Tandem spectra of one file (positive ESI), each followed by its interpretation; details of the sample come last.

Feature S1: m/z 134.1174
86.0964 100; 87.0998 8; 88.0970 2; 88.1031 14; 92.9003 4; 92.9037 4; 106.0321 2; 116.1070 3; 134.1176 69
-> Best ion formula, uncertain: C6H16NO2+. The call may need more than this one scan. Confidence 0.84. tR 860 s.
Annotated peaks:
- m/z 86.0964 C5H12N+
- m/z 134.1176 C6H16NO2+ precursor

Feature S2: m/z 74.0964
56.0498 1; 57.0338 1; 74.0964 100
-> Ion formula C4H12N+; adduct and structure open. tR 893 s.

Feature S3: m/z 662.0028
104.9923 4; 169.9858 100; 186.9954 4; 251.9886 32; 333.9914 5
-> Formula candidates: C21H18N3O18P2+, score 0.20. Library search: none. tR 938 s.

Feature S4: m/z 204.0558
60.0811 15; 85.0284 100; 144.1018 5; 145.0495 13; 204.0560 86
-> Best ion formula, uncertain: C6H12NaO6+. The selected precursor is its M+1 isotope peak. Confidence 0.77. tR 952 s.

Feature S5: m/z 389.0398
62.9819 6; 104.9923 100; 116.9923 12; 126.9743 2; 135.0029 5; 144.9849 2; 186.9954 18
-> Formula candidates: C12H15N4O7P2+, score 0.58. The first would be C12H14N4O7P2 as [M+H]+. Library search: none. tR 961 s.

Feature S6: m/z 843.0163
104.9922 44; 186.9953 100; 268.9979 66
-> Likely salt cluster ion: C20H30O20Na11+. Confidence 0.66. tR 1023 s.

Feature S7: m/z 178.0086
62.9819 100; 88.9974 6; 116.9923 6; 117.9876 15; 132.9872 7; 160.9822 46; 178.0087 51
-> Likely inorganic or metal-containing ion. Confidence 0.80. tR 1072 s.

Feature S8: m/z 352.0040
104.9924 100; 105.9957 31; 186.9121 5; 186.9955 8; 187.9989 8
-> Formula candidates: C13H10N3O5S2+, score 0.10. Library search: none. tR 1126 s.

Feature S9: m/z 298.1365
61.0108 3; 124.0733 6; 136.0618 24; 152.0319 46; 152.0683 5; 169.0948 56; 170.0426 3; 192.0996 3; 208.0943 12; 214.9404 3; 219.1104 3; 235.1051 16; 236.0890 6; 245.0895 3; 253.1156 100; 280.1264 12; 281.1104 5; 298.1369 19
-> [M+Na]+ of C11H21N3O5, probably NC(CCCCNC(=O)CCC(N)C(=O)O)C(=O)O. Likely class: Carboxylic acids and derivatives. Confidence 0.76. tR 1224 s.
Annotated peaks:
- m/z 124.0733 C5H11NNaO+
- m/z 152.0319 C5H7NNaO3+
- m/z 152.0683 C6H11NNaO2+
- m/z 169.0948 C6H14N2NaO2+
- m/z 208.0943 C9H15NNaO3+
- m/z 235.1051 C10H16N2NaO3+
- m/z 236.0890 C10H15NNaO4+
- m/z 253.1156 C10H18N2NaO4+
- m/z 280.1264 C11H19N3NaO4+
- m/z 281.1104 C11H18N2NaO5+
- m/z 298.1369 C11H21N3NaO5+ precursor
Possible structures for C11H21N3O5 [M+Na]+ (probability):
- NC(CCCCNC(=O)CCC(N)C(=O)O)C(=O)O 0.76
- gamma-Glutamyllysine, NCCCCC(NC(=O)CCC(N)C(=O)O)C(=O)O 0.09
- something else 0.15

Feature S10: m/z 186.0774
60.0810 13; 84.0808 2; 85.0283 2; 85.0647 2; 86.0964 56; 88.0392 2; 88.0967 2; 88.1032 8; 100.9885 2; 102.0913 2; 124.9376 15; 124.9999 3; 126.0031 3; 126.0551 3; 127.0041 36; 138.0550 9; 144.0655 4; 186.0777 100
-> Losses from the precursor: C3H9N to 127.0041. Small ions: 144.0655 C6H10NO3+, 138.0550 C7H8NO2+, 126.0551 C6H8NO2+, 60.0810 C3H10N+. No formula scored well. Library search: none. tR 1224 s.

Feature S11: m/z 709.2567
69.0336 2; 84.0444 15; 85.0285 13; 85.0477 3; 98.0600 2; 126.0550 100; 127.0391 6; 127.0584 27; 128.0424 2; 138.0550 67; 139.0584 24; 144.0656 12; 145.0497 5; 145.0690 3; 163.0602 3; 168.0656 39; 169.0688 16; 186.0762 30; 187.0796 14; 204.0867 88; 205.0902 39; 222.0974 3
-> [M+H]+ of C26H45NO21; a weak lead is (a-mannosyl)2-b-mannosyl-N-acetylglucosamine, CC(=O)NC1C(O)OC(CO)C(OC2OC(CO)C(O)C(OC3OC(CO)C(O)C(OC4OC(CO)C(O)C(O)C4O)C3O)C2O)C1O or something close to it. Likely class: Organooxygen compounds. The selected precursor is its M+1 isotope peak. Confidence 0.52. tR 1234 s.

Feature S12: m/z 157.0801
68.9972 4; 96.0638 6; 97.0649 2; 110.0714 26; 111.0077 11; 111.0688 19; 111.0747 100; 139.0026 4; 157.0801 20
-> Ion formula C6H10N3O2+; adduct and structure open. The selected precursor is its M+1 isotope peak. tR 1277 s.

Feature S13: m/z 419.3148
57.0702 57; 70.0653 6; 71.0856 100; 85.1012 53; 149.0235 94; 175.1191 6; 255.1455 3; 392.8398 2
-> Formula candidates: C26H43O4+, score 0.89. Under C26H43O4+: peaks explained: 149.0235 C8H5O3+, 85.1012 C6H13+, 71.0856 C5H11+, 57.0702 C4H9+. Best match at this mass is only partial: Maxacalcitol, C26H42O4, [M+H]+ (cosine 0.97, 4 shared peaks). tR 1310 s.

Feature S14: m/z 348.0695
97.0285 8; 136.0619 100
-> [M+H]+ of C10H14N5O7P; a weak lead is adenosine 5'-monophosphate, Nc1ncnc2c1ncn2C1OC(COP(=O)(O)O)C(O)C1O or something close to it. This scan alone may not settle the call. Confidence 0.58. tR 1311 s.
Annotated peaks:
- m/z 97.0285 C5H5O2+
- m/z 136.0619 C5H6N5+
Possible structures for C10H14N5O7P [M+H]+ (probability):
- adenosine 5'-monophosphate, Nc1ncnc2c1ncn2C1OC(COP(=O)(O)O)C(O)C1O 0.44
- 2'-Adenylic acid, Nc1ncnc2c1ncn2C1OC(CO)C(O)C1OP(=O)(O)O 0.12
- 7-(5-O-phosphono-ribofuranosyl)-7H-purin-2-amine, N=c1nc2ncn(C3OC(COP(=O)(O)O)C(O)C3O)c2c[nH]1 0.04
- 3'-AMP, Nc1ncnc2c1ncn2C1OC(CO)C(OP(=O)(O)O)C1O 0.04
- Alpha-adenosine monophosphate, Nc1ncnc2ncn(C3OC(COP(=O)(O)O)C(O)C3O)c12 0.03
- something else 0.33

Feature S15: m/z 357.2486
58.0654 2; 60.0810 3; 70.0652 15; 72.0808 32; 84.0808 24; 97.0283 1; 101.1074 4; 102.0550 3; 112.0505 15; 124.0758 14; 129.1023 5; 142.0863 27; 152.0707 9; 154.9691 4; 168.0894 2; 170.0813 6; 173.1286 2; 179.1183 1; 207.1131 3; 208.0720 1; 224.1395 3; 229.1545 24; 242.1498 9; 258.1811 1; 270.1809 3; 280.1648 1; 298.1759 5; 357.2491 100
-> Best ion formula, uncertain: C17H33N4O4+. The call may need more than this one scan. Confidence 0.82. tR 1331 s.
Annotated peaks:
- m/z 58.0654 C3H8N+
- m/z 60.0810 C3H10N+
- m/z 70.0652 C4H8N+
- m/z 72.0808 C4H10N+
- m/z 84.0808 C5H10N+
- m/z 101.1074 C5H13N2+
- m/z 102.0550 C4H8NO2+
- m/z 112.0505 C4H6N3O+
- m/z 124.0758 C7H10NO+
- m/z 129.1023 C6H13N2O+
- m/z 142.0863 C7H12NO2+
- m/z 152.0707 C8H10NO2+
- m/z 170.0813 C8H12NO3+
- m/z 173.1286 C8H17N2O2+
- m/z 224.1395 C11H18N3O2+
- m/z 229.1545 C11H21N2O3+
- m/z 242.1498 C11H20N3O3+
- m/z 270.1809 C13H24N3O3+
- m/z 298.1759 C14H24N3O4+
- m/z 357.2491 C17H33N4O4+ precursor

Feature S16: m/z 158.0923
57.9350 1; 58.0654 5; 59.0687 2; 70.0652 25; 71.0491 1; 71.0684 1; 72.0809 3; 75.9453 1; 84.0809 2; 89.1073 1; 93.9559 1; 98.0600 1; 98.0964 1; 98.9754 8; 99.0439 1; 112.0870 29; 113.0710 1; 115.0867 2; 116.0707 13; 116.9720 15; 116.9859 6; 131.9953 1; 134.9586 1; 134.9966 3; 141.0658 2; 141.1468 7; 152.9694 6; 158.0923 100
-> Best ion formula, uncertain: C6H12N3O2+. Likely class: Carboxylic acids and derivatives. May be an in-source fragment. Confidence 0.69. tR 1349 s.
Annotated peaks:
- m/z 58.0654 C3H8N+
- m/z 70.0652 C4H8N+
- m/z 72.0809 C4H10N+
- m/z 84.0809 C5H10N+
- m/z 99.0439 C5H7O2+
- m/z 112.0870 C5H10N3+
- m/z 113.0710 C5H9N2O+
- m/z 115.0867 C5H11N2O+
- m/z 116.0707 C5H10NO2+
- m/z 141.0658 C6H9N2O2+
- m/z 158.0923 C6H12N3O2+ precursor

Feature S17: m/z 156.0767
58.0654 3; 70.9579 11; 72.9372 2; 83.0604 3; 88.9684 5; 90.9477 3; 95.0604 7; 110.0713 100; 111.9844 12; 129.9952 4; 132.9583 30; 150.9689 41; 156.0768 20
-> [M+H]+ of C6H9N3O2; best candidate, uncertain: histidine, NC(Cc1c[nH]cn1)C(=O)O. Likely class: Carboxylic acids and derivatives. Confidence 0.67. tR 1378 s.
Annotated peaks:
- m/z 95.0604 C5H7N2+
- m/z 110.0713 C5H8N3+
- m/z 156.0768 C6H10N3O2+ precursor
Possible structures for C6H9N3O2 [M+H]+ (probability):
- histidine, NC(Cc1c[nH]cn1)C(=O)O 0.67
- something else 0.33

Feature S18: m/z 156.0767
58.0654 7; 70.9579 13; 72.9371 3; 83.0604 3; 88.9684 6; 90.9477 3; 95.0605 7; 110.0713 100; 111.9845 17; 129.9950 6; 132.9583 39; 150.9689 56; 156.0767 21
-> [M+H]+ of C6H9N3O2; best candidate, uncertain: histidine, NC(Cc1c[nH]cn1)C(=O)O. Some main peaks are unassigned, so the spectrum may be mixed. tR 1400 s.

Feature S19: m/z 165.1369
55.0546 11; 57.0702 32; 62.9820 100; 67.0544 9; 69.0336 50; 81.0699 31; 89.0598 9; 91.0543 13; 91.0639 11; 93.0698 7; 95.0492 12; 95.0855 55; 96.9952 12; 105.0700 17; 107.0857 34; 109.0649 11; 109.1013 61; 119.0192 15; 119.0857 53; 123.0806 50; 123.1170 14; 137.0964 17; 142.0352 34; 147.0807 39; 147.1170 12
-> Small ions: 123.1170 C9H15+, 119.0857 C9H11+, 109.1013 C8H13+, 107.0857 C8H11+, 105.0700 C8H9+, 95.0855 C7H11+, 93.0698 C7H9+, 91.0543 C7H7+, 81.0699 C6H9+, 67.0544 C5H7+, 57.0702 C4H9+, 55.0546 C4H7+. No formula scored well. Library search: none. The spectrum may be mixed. tR 1446 s.

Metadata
Organism or sample type: Mus musculus
Acquired on: Thermo Exactive Plus Orbitrap
Time: 9 h
Material: bone marrow-derived macrophages
Treatment: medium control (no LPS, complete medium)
Method: HILIC, positive mode
Genotype: wild type
This injection: chromatography: HILIC; XBridge BEH Amide (150 x 2.1mm, 2.5um)
Study: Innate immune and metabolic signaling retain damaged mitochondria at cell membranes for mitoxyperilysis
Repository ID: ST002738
